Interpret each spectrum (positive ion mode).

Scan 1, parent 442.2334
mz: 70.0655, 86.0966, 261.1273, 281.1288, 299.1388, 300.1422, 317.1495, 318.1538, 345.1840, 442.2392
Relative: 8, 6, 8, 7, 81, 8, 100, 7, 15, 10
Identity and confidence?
Ion C24H32N3O5+, likely [M+H]+ of C24H31N3O5; structure open. A better scan would help confirm this. Observed at 3.2 min.
Annotated peaks: 345.1840 C22H23N3O+• | 317.1495 C17H21N2O4+ | 299.1388 C17H19N2O3+ | 281.1288 C17H17N2O2+ | 261.1273 C19H17O+ | 86.0966 C5H12N+ | 70.0655 C4H8N+
Structure candidates for C24H31N3O5 [M+H]+, most likely first: Tyr-Phe-Leu, CC(C)CC(NC(=O)C(Cc1ccccc1)NC(=O)C(N)Cc1ccc(O)cc1)C(=O)O 0.06 | Phe-Tyr-Leu, CC(C)CC(NC(=O)C(Cc1ccc(O)cc1)NC(=O)C(N)Cc1ccccc1)C(=O)O 0.06 | Phe-Tyr-Ile, CCC(C)C(NC(=O)C(Cc1ccc(O)cc1)NC(=O)C(N)Cc1ccccc1)C(=O)O 0.05 | Tyr-Phe-Ile, CCC(C)C(NC(=O)C(Cc1ccccc1)NC(=O)C(N)Cc1ccc(O)cc1)C(=O)O 0.03 | not listed 0.80

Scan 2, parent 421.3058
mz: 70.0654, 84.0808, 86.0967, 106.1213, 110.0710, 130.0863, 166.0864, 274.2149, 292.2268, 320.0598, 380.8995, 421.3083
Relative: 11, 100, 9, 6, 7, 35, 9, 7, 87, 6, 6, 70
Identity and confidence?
Tentative composition C24H41N2O4+. Observed at 3.3 min.
Annotated peaks: 421.3083 C24H41N2O4+ precursor | 292.2268 C18H30NO2+ | 166.0864 C9H12NO2+ | 130.0863 C6H12NO2+ | 86.0967 C5H12N+ | 84.0808 C5H10N+ | 70.0654 C4H8N+

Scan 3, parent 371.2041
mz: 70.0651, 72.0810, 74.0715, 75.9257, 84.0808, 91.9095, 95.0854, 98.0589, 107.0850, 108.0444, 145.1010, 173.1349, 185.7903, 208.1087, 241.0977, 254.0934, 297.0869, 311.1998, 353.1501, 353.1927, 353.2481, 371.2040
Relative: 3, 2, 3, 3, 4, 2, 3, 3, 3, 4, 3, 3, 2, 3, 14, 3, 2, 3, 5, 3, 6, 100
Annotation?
Fragments with one fitting formula: 145.1010 C11H13+, 108.0444 C6H6NO+, 107.0850 C8H11+, 95.0854 C7H11+, 84.0808 C5H10N+, 74.0715 C2H8N3+, 72.0810 C4H10N+, 70.0651 C4H8N+. Commonly read as 84.0808 (lysine or pipecolate immonium), 70.0651 (proline immonium), though other structures fit. No confident formula. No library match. Observed at 3.3 min.

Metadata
Species: Mus musculus
Mass spectrometer: Q Exactive
Latitude and longitude as deposited: 40.10 N, 107.25 W
Time: day 48
Method: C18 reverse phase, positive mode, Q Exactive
Setting: chronic disruption of rhythms
Social defeat: SHC
Material: feces
Treatment: vehicle (borate-buffered saline)
Strain: C57BL/6N
Data set: ONR Primary - Stool
Repository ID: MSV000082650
